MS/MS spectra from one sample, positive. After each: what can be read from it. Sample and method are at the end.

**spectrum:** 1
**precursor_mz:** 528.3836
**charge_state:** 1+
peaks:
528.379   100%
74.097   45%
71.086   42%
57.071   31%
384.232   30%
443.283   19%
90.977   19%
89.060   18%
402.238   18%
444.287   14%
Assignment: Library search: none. Formula: undetermined. Small ions: 89.060 C4H9O2+, 74.097 C4H12N+, 71.086 C5H11+. Commonly read as 89.060 (polyethylene glycol unit), though other structures fit. Observed at 671 s.

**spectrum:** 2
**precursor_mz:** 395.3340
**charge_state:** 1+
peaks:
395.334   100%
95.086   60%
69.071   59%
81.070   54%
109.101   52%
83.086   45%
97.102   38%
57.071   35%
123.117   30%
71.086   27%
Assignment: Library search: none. Formula: undetermined. Small ions: 123.117 C9H15+, 109.101 C8H13+, 97.102 C7H13+, 95.086 C7H11+, 83.086 C6H11+, 81.070 C6H9+, 71.086 C5H11+, 69.071 C5H9+. Observed at 670 s.

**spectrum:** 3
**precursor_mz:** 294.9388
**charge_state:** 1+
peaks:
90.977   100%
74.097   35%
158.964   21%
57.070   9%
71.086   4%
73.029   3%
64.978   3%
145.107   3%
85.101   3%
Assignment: Likely inorganic or metal-containing ion. Confidence 0.80. Observed at 676 s.

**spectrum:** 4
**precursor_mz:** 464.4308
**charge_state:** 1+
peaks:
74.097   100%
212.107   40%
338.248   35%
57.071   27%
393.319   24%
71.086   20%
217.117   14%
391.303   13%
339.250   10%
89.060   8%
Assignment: The ion is C26H58NO5+. Class: Organooxygen compounds. A better scan would help confirm this. Confidence 0.96. Observed at 669 s.
Peak assignments: 71.086: C5H11+; 57.071: C4H9+

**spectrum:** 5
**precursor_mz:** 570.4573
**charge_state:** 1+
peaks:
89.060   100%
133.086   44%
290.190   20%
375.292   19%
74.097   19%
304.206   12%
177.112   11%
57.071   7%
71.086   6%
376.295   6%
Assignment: Tentative composition C29H64NO9+. Confidence 0.66. Observed at 678 s.
Structure candidates for C29H60O9 [M+NH4]+, most likely first: 6% CCCCCCCCCCCCCOCCOCCOCCOCCOCCOCCOCCOCCO; 4% CCCCCCCCCCCCOCC(C)OCCOCCOCCOCCOCCOCCOCCO; 90% not listed
Peak assignments: 177.112: C8H17O4+; 133.086: C6H13O3+; 89.060: C4H9O2+; 71.086: C5H11+; 57.071: C4H9+

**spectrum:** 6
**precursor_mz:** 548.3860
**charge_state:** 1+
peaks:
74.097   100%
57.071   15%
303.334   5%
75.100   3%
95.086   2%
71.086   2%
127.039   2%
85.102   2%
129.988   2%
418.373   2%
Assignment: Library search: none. Formula candidates: C32H55NO4P+ (45% of fragment height). Small ions: 74.097 C4H12N+. Observed at 669 s.

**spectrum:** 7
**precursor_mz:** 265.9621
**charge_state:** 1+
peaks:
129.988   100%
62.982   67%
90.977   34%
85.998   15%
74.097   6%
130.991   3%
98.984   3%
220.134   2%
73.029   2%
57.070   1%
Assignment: Likely inorganic or metal-containing ion. Confidence 0.80. Observed at 665 s.

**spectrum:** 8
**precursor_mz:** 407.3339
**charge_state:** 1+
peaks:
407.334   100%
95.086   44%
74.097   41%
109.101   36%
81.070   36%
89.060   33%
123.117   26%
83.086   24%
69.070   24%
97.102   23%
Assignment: C26H47OS+; most likely C26H46OS as [M+H]+. No structure assigned. Confidence 0.76. Observed at 668 s.
Peak assignments: 407.334: C26H47OS+ precursor; 123.117: C9H15+; 109.101: C8H13+; 97.102: C7H13+; 95.086: C7H11+; 83.086: C6H11+; 81.070: C6H9+; 69.070: C5H9+

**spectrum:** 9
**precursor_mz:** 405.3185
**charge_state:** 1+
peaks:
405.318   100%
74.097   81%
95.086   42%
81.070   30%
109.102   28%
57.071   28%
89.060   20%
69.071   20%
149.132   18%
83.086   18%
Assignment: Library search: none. Formula: undetermined. Small ions: 149.132 C11H17+, 109.102 C8H13+, 95.086 C7H11+, 89.060 C4H9O2+, 83.086 C6H11+, 81.070 C6H9+, 74.097 C4H12N+. Commonly read as 89.060 (polyethylene glycol unit), though other structures fit. Observed at 673 s.

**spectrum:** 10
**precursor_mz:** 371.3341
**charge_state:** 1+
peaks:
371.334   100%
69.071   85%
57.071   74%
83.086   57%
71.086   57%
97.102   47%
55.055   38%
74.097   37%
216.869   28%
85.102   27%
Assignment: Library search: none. Formula: undetermined. Small ions: 97.102 C7H13+, 85.102 C6H13+, 83.086 C6H11+, 74.097 C4H12N+, 71.086 C5H11+, 69.071 C5H9+. Observed at 672 s.

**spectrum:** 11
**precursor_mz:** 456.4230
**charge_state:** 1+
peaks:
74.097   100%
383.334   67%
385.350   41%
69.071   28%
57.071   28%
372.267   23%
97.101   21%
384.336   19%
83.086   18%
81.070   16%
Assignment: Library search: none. Formula: undetermined. Small ions: 97.101 C7H13+, 83.086 C6H11+, 81.070 C6H9+, 74.097 C4H12N+. Observed at 668 s.

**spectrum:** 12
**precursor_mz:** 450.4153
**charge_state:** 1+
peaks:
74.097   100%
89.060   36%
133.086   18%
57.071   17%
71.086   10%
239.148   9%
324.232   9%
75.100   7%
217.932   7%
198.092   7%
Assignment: Tentative composition C25H56NO5+. Confidence 0.66. Observed at 673 s.
Peak assignments: 71.086: C5H11+; 57.071: C4H9+

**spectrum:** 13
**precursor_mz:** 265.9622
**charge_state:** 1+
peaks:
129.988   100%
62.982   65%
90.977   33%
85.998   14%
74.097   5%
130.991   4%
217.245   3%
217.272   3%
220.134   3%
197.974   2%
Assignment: Likely inorganic or metal-containing ion. Confidence 0.80. Observed at 671 s.

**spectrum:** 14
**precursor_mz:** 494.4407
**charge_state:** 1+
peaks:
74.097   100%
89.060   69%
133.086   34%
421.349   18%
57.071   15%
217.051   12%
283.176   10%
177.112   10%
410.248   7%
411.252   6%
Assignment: Tentative composition C27H60NO6+. Confidence 0.81. Observed at 676 s.
Peak assignments: 57.071: C4H9+

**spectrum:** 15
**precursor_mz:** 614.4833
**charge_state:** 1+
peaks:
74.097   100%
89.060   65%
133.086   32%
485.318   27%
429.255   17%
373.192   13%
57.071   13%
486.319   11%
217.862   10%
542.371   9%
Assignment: Tentative composition C31H68NO10+. Confidence 0.75. Observed at 666 s.
Peak assignments: 133.086: C6H13O3+; 89.060: C4H9O2+; 57.071: C4H9+

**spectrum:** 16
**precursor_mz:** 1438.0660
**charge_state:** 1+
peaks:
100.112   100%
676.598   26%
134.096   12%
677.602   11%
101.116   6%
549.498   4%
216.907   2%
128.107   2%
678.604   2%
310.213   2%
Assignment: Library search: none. Formula: undetermined. Small ions: 134.096 C9H12N+, 100.112 C6H14N+. Observed at 668 s.

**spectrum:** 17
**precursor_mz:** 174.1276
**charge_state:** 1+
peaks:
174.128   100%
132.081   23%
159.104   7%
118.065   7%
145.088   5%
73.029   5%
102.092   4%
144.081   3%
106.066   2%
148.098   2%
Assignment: Likely 2,2,4-Trimethyl-1,2-dihydroquinoline, CC1=CC(C)(C)Nc2ccccc21 (C12H15N, [M+H]+). A better scan would help confirm this. Confidence 0.71. Observed at 670 s.
Structure candidates for C12H15N [M+H]+, most likely first: 71% 2,2,4-Trimethyl-1,2-dihydroquinoline, CC1=CC(C)(C)Nc2ccccc21; 29% not listed
Peak assignments: 174.128: C12H16N+ precursor; 145.088: C10H11N+•; 144.081: C10H10N+ (loss of C2H6); 132.081: C9H10N+ (loss of C3H6); 118.065: C8H8N+ (loss of C4H8); 106.066: C7H8N+ (loss of C5H8)

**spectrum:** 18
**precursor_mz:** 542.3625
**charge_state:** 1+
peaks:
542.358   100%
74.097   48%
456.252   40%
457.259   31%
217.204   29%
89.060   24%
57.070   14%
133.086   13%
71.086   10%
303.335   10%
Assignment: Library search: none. Formula: undetermined. Small ions: 133.086 C6H13O3+, 89.060 C4H9O2+, 74.097 C4H12N+, 71.086 C5H11+, 57.070 C4H9+. Commonly read as 133.086 (polyethylene glycol unit), 89.060 (polyethylene glycol unit), though other structures fit. Observed at 677 s.

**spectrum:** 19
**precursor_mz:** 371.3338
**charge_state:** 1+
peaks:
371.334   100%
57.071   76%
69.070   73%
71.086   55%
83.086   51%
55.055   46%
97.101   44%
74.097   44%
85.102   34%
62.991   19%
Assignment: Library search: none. Formula: undetermined. Small ions: 97.101 C7H13+, 85.102 C6H13+, 83.086 C6H11+, 74.097 C4H12N+, 71.086 C5H11+, 69.070 C5H9+, 55.055 C4H7+. Observed at 678 s.

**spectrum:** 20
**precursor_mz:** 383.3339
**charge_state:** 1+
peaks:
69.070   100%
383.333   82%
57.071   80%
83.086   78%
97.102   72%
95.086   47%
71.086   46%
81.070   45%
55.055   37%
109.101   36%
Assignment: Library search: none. Formula: undetermined. Small ions: 109.101 C8H13+, 97.102 C7H13+, 95.086 C7H11+, 83.086 C6H11+, 81.070 C6H9+, 71.086 C5H11+, 69.070 C5H9+. Observed at 678 s.

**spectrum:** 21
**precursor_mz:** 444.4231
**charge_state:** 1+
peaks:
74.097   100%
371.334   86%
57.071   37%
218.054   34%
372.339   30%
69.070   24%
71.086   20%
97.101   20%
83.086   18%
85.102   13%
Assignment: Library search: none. Formula: undetermined. Small ions: 97.101 C7H13+, 85.102 C6H13+, 83.086 C6H11+, 74.097 C4H12N+, 71.086 C5H11+, 69.070 C5H9+. Observed at 666 s.

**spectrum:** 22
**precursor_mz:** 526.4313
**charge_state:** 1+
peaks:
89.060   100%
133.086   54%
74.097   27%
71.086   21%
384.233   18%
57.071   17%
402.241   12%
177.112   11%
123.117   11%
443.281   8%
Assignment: Tentative composition C27H60NO8+. Confidence 0.62. Observed at 671 s.
Peak assignments: 123.117: C9H15+; 71.086: C5H11+; 57.071: C4H9+

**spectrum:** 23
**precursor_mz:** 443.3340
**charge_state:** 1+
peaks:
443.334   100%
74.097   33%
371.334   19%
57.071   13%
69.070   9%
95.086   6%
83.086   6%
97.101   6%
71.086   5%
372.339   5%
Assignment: C23H48NaO6+; most likely C23H48O6 as [M+Na]+. No structure assigned. This ion alone may not settle the call. Confidence 0.88. Observed at 677 s.
Peak assignments: 443.334: C23H48NaO6+ precursor; 97.101: C7H13+; 95.086: C7H11+; 83.086: C6H11+; 71.086: C5H11+; 69.070: C5H9+; 57.071: C4H9+

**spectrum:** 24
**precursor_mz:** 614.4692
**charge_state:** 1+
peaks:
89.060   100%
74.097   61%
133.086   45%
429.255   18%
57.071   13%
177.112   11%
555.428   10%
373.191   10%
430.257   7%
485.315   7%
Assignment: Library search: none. Formula: undetermined. Small ions: 133.086 C6H13O3+, 89.060 C4H9O2+, 74.097 C4H12N+, 57.071 C4H9+. Commonly read as 133.086 (polyethylene glycol unit), 89.060 (polyethylene glycol unit), though other structures fit. Observed at 677 s.

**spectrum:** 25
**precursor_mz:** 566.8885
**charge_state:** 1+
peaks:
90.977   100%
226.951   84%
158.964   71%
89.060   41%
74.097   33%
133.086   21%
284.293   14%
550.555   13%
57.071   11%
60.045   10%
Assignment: Likely inorganic or metal-containing ion. A better scan would help confirm this. Confidence 0.78. Observed at 676 s.

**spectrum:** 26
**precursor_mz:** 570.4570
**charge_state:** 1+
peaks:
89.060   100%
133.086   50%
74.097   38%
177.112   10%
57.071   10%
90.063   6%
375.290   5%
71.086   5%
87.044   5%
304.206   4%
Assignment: Tentative composition C29H64NO9+. Confidence 0.83. Observed at 666 s.
Peak assignments: 177.112: C8H17O4+; 133.086: C6H13O3+; 89.060: C4H9O2+; 87.044: C4H7O2+; 71.086: C5H11+; 57.071: C4H9+

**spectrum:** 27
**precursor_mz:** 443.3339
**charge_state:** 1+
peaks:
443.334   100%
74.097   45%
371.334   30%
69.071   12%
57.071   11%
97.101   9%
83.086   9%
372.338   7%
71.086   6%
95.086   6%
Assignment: The ion is C23H48NaO6+. This ion alone may not settle the call. Observed at 670 s.

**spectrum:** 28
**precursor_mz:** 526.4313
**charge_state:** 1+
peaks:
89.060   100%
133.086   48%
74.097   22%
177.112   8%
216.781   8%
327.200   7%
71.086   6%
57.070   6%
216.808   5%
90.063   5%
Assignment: Tentative composition C27H60NO8+. Class: Organooxygen compounds. Confidence 0.62. Observed at 676 s.
Peak assignments: 71.086: C5H11+; 57.070: C4H9+

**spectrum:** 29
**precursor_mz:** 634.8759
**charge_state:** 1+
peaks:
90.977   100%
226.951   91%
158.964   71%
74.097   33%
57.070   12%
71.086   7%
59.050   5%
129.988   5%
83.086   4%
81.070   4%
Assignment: Likely inorganic or metal-containing ion. A better scan would help confirm this. Confidence 0.78. Observed at 676 s.

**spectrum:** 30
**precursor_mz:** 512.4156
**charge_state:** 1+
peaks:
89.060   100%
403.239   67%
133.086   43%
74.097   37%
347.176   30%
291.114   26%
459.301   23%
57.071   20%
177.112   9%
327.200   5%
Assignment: Tentative composition C26H58NO8+. Confidence 0.89. Observed at 665 s.
Peak assignments: 177.112: C8H17O4+; 133.086: C6H13O3+; 89.060: C4H9O2+; 57.071: C4H9+

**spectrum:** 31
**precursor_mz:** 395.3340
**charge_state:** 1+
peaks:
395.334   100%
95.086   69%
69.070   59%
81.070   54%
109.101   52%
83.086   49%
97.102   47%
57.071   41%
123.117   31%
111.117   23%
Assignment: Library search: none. Formula: undetermined. Small ions: 123.117 C9H15+, 111.117 C8H15+, 109.101 C8H13+, 97.102 C7H13+, 95.086 C7H11+, 83.086 C6H11+, 81.070 C6H9+, 69.070 C5H9+. Observed at 676 s.

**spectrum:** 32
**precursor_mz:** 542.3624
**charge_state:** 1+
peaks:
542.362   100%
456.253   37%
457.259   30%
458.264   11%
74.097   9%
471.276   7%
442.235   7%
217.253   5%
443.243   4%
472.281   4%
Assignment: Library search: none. Formula: undetermined. Small ions: 74.097 C4H12N+. Observed at 666 s.

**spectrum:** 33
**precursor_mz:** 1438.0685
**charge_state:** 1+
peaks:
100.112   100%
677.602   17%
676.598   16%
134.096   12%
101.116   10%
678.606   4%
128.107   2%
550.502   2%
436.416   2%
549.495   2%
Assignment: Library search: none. Formula: undetermined. Small ions: 134.096 C9H12N+, 100.112 C6H14N+. Observed at 673 s.

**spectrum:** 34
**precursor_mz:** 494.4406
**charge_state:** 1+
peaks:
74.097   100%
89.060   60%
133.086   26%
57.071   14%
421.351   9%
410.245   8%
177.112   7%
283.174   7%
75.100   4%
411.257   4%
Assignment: Tentative composition C27H60NO6+. Confidence 0.81. Observed at 670 s.
Peak assignments: 57.071: C4H9+

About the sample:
Source given for the study: environmental samples
Mass spectrometer: Q Exactive HF
Preparation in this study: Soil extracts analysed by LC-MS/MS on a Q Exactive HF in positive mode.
Material: forest soil
Setting: forest
Method: positive mode LC-MS/MS, Q Exactive HF
Title: Tuebingen Forest Soil Meta-Metabolome
